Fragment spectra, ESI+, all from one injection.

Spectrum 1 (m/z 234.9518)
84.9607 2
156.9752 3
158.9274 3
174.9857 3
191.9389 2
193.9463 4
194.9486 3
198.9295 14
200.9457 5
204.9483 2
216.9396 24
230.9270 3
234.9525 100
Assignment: Reads as inorganic or metal-containing ion. It comes off at 0.6 min.

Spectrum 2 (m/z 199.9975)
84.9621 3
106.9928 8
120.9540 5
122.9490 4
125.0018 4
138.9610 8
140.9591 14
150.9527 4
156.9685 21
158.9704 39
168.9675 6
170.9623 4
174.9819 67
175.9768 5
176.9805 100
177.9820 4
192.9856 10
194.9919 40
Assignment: Reads as inorganic or metal-containing ion. It comes off at 0.6 min.

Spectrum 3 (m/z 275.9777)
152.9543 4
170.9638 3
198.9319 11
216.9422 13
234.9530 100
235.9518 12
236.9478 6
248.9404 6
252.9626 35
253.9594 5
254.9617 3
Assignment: Reads as inorganic or metal-containing ion. It comes off at 0.8 min.

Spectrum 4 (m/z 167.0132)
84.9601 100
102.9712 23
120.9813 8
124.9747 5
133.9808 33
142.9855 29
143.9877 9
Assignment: Reads as inorganic or metal-containing ion. It comes off at 0.4 min.

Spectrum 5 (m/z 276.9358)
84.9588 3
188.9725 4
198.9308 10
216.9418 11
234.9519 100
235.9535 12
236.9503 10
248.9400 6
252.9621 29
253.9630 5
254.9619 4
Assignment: Reads as inorganic or metal-containing ion. It comes off at 0.9 min.

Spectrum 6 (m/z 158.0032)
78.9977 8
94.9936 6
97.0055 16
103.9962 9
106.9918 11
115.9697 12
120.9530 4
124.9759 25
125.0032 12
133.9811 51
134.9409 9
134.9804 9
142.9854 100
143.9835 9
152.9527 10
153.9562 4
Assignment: Reads as inorganic or metal-containing ion. It comes off at 0.6 min.

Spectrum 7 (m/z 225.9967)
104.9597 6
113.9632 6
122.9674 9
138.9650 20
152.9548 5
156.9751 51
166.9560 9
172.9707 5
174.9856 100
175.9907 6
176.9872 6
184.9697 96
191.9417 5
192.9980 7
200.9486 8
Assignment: Reads as inorganic or metal-containing ion. It comes off at 0.2 min.

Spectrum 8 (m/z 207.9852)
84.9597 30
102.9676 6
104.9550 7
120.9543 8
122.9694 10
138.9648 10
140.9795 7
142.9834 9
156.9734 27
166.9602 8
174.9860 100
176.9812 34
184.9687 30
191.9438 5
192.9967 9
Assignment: Reads as inorganic or metal-containing ion. It comes off at 0.3 min.

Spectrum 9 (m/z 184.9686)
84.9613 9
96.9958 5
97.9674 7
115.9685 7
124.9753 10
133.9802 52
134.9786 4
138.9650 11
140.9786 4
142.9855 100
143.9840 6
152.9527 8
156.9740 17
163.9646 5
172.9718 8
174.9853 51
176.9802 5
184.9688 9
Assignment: Reads as inorganic or metal-containing ion. It comes off at 0.8 min.

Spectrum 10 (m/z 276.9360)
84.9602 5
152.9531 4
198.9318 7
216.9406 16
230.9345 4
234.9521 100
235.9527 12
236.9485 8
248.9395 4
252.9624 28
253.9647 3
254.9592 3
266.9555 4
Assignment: Reads as inorganic or metal-containing ion. It comes off at 0.3 min.

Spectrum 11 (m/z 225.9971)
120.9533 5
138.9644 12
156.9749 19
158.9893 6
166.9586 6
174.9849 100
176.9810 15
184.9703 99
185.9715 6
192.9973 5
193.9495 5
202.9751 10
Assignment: Reads as inorganic or metal-containing ion. It comes off at 0.8 min.

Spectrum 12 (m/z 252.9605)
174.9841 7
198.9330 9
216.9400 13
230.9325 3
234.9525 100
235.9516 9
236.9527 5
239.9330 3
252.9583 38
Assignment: Reads as inorganic or metal-containing ion. It comes off at 0.6 min.

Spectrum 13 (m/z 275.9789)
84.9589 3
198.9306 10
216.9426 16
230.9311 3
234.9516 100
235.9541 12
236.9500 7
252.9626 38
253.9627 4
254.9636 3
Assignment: Reads as inorganic or metal-containing ion. It comes off at 0.3 min.

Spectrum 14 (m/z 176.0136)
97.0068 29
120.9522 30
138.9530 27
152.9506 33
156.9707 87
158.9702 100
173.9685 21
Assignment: Reads as inorganic or metal-containing ion. It comes off at 0.7 min.

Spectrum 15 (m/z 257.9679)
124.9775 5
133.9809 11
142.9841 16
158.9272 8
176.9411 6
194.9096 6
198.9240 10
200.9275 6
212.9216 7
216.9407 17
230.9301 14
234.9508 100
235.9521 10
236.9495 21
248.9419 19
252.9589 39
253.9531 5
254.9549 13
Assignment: Reads as inorganic or metal-containing ion. It comes off at 0.6 min.

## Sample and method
MS platform: impact
This injection: blank or medium control
Method: C18 RP-UHPLC positive maXis Impact
Repository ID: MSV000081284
